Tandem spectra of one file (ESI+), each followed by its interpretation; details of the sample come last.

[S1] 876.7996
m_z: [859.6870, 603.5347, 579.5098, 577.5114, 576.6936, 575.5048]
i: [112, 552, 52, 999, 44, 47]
The ion is C55H106NO6+. This scan alone may not settle the call. It comes off at 1713 s.

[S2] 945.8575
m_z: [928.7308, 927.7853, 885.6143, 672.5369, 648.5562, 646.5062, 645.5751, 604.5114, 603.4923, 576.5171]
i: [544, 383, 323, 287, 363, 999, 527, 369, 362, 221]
Tentative composition C59H113N2O6+. This ion alone may not settle the call. It comes off at 1722 s.

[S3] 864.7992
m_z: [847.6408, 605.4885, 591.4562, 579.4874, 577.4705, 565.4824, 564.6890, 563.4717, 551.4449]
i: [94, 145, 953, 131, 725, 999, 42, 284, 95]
Tentative composition C54H106NO6+. It comes off at 1702 s.

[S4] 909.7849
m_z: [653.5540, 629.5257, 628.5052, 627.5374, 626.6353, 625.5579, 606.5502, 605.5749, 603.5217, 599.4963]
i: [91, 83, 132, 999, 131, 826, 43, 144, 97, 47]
The ion is C57H106NaO6+. This scan alone may not settle the call. It comes off at 1720 s.

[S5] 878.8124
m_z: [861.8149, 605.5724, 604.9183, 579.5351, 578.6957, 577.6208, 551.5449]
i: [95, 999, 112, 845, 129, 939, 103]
ion: [null, null, null, "C37H71O4+", null, null, null]
Tentative composition C55H108NO6+. Confidence 0.76. It comes off at 1709 s.

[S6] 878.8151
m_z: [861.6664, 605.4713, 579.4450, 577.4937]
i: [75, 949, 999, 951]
Tentative composition C55H108NO6+. Some main peaks are unassigned, so the spectrum may be mixed. It comes off at 1717 s.

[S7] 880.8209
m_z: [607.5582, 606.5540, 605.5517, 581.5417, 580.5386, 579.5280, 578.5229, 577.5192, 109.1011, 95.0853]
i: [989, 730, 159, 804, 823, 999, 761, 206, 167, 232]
The ion is C55H108NO6+. The selected precursor is its M+2 isotope peak. It comes off at 1719 s.

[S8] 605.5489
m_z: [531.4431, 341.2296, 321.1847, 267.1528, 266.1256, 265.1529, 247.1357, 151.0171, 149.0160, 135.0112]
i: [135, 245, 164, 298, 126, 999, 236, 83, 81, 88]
The ion is C39H73O4+. This scan alone may not settle the call. Some main peaks are unassigned, so the spectrum may be mixed. It comes off at 1713 s.

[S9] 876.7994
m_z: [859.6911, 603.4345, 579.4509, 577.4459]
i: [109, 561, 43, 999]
Tentative composition C55H106NO6+. This scan alone may not settle the call. Some main peaks are unassigned, so the spectrum may be mixed. It comes off at 1721 s.

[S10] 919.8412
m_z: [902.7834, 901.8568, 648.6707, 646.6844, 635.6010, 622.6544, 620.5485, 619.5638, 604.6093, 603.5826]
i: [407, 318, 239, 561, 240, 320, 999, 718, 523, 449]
Tentative composition C57H111N2O6+. This ion alone may not settle the call. It comes off at 1714 s.

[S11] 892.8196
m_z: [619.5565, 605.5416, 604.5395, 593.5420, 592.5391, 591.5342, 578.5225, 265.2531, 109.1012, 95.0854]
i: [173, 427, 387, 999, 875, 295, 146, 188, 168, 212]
Tentative composition C56H108NO6+. The selected precursor is its M+2 isotope peak. It comes off at 1696 s.

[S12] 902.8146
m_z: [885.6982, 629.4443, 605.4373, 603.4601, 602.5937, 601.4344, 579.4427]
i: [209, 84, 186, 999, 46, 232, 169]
The ion is C57H108NO6+. Some main peaks are unassigned, so the spectrum may be mixed. It comes off at 1707 s.

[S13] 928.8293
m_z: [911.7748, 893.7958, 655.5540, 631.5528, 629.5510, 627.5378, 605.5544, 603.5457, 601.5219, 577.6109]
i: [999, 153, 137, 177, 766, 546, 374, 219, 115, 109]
The ion is C59H110NO6+. It comes off at 1692 s.

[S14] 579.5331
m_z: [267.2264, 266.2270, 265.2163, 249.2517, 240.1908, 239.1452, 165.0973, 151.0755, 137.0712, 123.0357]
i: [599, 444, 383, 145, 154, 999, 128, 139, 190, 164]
The ion is C37H71O4+. This scan alone may not settle the call. It comes off at 1715 s.

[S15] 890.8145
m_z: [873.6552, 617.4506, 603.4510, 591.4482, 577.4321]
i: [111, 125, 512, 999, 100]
Tentative composition C56H108NO6+. This scan alone may not settle the call. Some main peaks are unassigned, so the spectrum may be mixed. It comes off at 1693 s.

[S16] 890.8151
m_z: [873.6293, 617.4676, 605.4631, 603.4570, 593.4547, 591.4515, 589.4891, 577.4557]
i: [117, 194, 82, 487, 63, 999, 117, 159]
Tentative composition C56H108NO6+. Some main peaks are unassigned, so the spectrum may be mixed. It comes off at 1702 s.

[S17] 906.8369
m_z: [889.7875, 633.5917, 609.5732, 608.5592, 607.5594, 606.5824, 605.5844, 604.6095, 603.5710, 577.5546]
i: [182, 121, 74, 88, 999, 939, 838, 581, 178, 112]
Tentative composition C57H110NO6+. The selected precursor is its M+2 isotope peak. Confidence 0.56. It comes off at 1719 s.

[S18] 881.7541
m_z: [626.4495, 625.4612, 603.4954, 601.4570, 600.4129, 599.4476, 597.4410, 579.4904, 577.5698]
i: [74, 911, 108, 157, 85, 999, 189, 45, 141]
The ion is C55H102NaO6+. This scan alone may not settle the call. Some main peaks are unassigned, so the spectrum may be mixed. It comes off at 1694 s.

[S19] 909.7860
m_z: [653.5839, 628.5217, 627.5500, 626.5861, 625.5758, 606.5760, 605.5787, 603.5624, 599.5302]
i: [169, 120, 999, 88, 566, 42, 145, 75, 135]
The ion is C57H106NaO6+. This scan alone may not settle the call. It comes off at 1711 s.

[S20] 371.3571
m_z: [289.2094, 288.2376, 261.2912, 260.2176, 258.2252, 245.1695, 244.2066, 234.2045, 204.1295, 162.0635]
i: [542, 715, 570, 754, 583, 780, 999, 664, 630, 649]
Tentative composition C27H45+. The selected precursor is its M+2 isotope peak. It comes off at 1707 s.

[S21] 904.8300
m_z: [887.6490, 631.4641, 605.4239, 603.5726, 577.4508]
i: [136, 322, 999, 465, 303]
Tentative composition C57H110NO6+. Some main peaks are unassigned, so the spectrum may be mixed. It comes off at 1708 s.

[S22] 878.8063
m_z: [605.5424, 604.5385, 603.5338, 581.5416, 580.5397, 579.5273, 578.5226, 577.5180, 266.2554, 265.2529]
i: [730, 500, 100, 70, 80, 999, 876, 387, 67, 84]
The ion is C55H106NO6+. The selected precursor is its M+2 isotope peak. It comes off at 1700 s.

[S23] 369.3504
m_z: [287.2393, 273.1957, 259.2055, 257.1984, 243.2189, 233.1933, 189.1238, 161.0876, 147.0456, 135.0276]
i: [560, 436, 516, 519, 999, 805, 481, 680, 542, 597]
The ion is C27H45+. This scan alone may not settle the call. Some main peaks are unassigned, so the spectrum may be mixed. It comes off at 1706 s.

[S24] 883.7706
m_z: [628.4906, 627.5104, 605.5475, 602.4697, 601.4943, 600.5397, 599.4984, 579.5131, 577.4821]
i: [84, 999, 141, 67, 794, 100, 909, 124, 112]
Tentative composition C55H104NaO6+. This scan alone may not settle the call. It comes off at 1715 s.

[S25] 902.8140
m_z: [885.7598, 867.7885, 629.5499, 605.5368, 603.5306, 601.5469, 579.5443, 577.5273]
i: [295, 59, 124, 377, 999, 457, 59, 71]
The ion is C57H108NO6+. This scan alone may not settle the call. It comes off at 1698 s.

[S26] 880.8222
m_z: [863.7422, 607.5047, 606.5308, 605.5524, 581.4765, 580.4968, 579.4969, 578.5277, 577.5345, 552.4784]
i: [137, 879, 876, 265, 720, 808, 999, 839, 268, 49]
Tentative composition C55H108NO6+. The selected precursor is its M+2 isotope peak. It comes off at 1711 s.

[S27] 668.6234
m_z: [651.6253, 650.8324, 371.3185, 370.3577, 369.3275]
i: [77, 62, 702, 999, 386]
Tentative composition C45H80NO2+. The selected precursor is its M+2 isotope peak. Confidence 0.52. It comes off at 1707 s.

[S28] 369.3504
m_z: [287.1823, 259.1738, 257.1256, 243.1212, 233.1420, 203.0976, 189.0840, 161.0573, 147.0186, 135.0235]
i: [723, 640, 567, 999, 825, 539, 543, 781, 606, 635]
The ion is C27H45+. This scan alone may not settle the call. Some main peaks are unassigned, so the spectrum may be mixed. It comes off at 1716 s.

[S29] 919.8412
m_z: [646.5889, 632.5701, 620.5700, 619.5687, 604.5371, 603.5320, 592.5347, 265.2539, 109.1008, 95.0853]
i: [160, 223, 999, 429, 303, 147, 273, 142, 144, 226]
Tentative composition C57H111N2O6+. This ion alone may not settle the call. It comes off at 1721 s.

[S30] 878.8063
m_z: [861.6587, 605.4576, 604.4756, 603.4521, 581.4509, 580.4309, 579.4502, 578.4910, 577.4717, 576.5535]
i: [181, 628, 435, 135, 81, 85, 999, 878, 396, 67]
Tentative composition C55H106NO6+. The selected precursor is its M+2 isotope peak. It comes off at 1701 s.

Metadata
Species: Homo sapiens
Mass spectrometer: LTQ Velos ETD
Sample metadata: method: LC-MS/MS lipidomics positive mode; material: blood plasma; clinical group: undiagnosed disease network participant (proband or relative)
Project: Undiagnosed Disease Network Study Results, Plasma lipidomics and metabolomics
